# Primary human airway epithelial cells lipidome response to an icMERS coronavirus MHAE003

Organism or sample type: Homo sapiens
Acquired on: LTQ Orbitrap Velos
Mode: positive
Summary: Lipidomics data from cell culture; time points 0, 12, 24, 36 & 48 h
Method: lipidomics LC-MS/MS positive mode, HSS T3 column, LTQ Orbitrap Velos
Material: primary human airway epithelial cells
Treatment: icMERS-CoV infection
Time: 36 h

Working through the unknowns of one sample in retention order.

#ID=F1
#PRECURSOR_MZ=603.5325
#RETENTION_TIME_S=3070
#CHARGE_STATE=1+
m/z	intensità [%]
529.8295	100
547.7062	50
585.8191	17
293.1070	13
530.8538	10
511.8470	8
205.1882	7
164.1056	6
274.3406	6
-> Tentative composition C39H71O4+. This scan alone may not settle the call.

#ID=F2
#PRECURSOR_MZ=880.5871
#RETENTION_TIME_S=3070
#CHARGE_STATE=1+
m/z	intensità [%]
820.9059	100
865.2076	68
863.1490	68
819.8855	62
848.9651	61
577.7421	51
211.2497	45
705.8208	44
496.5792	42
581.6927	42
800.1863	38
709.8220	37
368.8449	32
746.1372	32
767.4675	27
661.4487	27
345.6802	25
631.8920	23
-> Tentative composition C45H87NO13P+. Much of the strong signal is not assigned to this ion.

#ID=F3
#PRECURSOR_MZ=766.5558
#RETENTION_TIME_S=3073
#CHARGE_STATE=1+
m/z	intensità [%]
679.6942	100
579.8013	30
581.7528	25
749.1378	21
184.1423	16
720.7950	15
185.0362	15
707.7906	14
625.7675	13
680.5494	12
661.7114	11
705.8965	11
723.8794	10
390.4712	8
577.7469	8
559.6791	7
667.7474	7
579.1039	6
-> Tentative composition C40H81NO10P+. Much of the strong signal is not assigned to this ion.

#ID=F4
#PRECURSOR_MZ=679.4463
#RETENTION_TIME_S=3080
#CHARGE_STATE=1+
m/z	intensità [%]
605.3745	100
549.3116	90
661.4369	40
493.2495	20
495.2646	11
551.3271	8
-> Losses from the precursor: H2O to 661.4369. Formula candidates: C42H64O5P+ (score 0.44, explains 100%); C32H63N4O11+ (score 0.16, explains 100%).

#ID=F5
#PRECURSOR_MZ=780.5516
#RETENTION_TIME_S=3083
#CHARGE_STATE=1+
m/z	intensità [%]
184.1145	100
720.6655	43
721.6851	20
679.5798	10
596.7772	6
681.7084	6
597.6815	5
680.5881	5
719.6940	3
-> Tentative composition C44H79NO8P+. Much of the strong signal is not assigned to this ion.

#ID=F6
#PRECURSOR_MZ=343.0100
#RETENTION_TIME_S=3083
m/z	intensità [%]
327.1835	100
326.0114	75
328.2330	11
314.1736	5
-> Reads as inorganic or metal-containing ion. This scan alone may not settle the call.

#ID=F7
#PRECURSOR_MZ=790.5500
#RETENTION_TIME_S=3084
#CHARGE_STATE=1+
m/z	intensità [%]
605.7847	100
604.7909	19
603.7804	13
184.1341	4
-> Tentative composition C42H79NO10P+. The selected precursor is its M+2 isotope peak.

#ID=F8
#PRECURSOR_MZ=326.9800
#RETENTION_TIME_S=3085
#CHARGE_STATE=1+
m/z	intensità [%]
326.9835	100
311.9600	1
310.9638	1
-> Reads as inorganic or metal-containing ion. This scan alone may not settle the call.

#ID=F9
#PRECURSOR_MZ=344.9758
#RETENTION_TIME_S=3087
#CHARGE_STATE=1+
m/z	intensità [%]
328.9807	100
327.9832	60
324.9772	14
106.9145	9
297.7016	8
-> Reads as inorganic or metal-containing ion. This scan alone may not settle the call.

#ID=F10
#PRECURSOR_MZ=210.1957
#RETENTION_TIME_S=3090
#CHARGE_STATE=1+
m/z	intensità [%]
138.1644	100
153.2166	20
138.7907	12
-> Ion formula C12H24N3+; adduct and structure open. This scan alone may not settle the call. Much of the strong signal is not assigned to this ion.

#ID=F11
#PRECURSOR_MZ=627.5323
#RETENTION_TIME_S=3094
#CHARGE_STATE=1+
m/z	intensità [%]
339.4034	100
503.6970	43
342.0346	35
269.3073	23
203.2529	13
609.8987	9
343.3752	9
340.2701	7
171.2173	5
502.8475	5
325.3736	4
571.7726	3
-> Ion formula C41H71O4+; adduct and structure open. This scan alone may not settle the call. Much of the strong signal is not assigned to this ion.

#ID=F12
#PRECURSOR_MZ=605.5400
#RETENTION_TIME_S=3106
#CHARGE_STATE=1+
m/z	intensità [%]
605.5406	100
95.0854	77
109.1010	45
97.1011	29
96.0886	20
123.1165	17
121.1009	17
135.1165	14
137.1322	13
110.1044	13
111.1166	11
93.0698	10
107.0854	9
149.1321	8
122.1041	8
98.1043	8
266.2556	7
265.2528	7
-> Low-mass fragments fit 149.1321 C11H17+, 137.1322 C10H17+, 135.1165 C10H15+, 123.1165 C9H15+, 121.1009 C9H13+, 111.1166 C8H15+, 109.1010 C8H13+, 107.0854 C8H11+, 97.1011 C7H13+, 95.0854 C7H11+, 93.0698 C7H9+.

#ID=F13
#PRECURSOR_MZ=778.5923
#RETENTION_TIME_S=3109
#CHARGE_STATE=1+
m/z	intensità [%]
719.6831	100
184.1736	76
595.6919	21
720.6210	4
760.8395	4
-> Tentative composition C42H85NO9P+. This scan alone may not settle the call. Much of the strong signal is not assigned to this ion.

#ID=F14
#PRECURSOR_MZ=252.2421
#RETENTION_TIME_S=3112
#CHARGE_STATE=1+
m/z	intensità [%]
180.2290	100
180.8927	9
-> Ion formula C15H30N3+; adduct and structure open. This scan alone may not settle the call. Much of the strong signal is not assigned to this ion.

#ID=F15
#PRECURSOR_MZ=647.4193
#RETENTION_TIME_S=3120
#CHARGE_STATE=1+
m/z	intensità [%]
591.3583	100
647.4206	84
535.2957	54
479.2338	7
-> Losses from the precursor: C4H8 to 591.3583. Formula candidates: C30H63O14+ (score 0.86, explains 91%). The first would be C30H62O14 as [M+H]+. If C30H63O14+: assigned ions: 591.3583 C26H55O14+, 535.2957 C22H47O14+, 479.2338 C18H39O14+.
